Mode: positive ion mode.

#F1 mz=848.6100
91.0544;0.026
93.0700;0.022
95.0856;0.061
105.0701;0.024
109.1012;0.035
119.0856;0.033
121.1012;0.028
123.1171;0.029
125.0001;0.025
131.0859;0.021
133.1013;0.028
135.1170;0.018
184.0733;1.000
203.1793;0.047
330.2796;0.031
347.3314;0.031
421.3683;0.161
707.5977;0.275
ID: Precursor loses C2H8NO4P to 707.5977. Fragments with one fitting formula: 95.0856 C7H11+. tR 59.7 min.

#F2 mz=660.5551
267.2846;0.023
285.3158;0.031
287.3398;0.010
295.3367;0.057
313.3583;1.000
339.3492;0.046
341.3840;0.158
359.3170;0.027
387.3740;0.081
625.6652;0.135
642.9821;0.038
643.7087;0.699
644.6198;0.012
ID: Ion formula C41H74NO5+; adduct and structure open. This scan alone may not settle the call. Some main peaks are unassigned, so the spectrum may be mixed. tR 59.7 min.

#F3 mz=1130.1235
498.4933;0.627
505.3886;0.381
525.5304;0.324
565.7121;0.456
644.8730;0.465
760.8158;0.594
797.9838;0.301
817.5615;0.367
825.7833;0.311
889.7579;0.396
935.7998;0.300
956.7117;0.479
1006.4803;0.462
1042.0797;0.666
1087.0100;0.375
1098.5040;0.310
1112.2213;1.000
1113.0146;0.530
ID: Tentative composition C72H145N4O4+. This ion alone may not settle the call. Some main peaks are unassigned, so the spectrum may be mixed. tR 59.8 min.

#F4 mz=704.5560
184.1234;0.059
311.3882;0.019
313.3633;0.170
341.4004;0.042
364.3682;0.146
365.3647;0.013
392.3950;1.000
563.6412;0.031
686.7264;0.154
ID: Ion formula C39H79NO7P+; adduct and structure open. This scan alone may not settle the call. tR 60.0 min.

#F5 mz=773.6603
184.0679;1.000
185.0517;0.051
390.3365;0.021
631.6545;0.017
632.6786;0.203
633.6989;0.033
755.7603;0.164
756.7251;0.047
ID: C44H89N2O8+; most likely C44H85NO8 as [M+NH4]+. No structure assigned. tR 60.0 min.

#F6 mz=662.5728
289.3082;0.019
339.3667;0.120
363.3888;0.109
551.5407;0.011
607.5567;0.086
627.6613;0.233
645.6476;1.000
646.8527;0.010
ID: Reads as inorganic or metal-containing ion. tR 60.2 min.

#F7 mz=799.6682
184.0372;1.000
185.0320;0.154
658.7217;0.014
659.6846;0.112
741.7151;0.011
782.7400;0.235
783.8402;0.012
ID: Tentative composition C46H92N2O6P+. This scan alone may not settle the call. tR 60.2 min.
Annotated peaks: 184.0372 C4H11NO5P+; 185.0320 C3H10N2O5P+; 659.6846 C44H87N2O+

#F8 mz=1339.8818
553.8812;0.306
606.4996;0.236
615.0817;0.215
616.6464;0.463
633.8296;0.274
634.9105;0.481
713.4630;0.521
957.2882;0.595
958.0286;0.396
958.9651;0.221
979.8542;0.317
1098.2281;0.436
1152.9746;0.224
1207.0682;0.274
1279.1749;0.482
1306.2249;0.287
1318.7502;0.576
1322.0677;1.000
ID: Tentative composition C68H127N2O23+. This ion alone may not settle the call. Some main peaks are unassigned, so the spectrum may be mixed. tR 60.3 min.

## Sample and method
Organism: Mus musculus; MERS coronavirus
Instrument: LTQ Orbitrap Velos
Method: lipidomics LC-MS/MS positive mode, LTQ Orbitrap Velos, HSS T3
Dose: 5x10^4 pfu
Time: day 2
Material: lung
Treatment: icMERS-CoV MA1 infection, 5x10^4 pfu
Strain: C57BL/6J-hDPP4
Project: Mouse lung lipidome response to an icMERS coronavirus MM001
Keywords: omics, lipidomics, MERS-CoV, CoronaMassKB
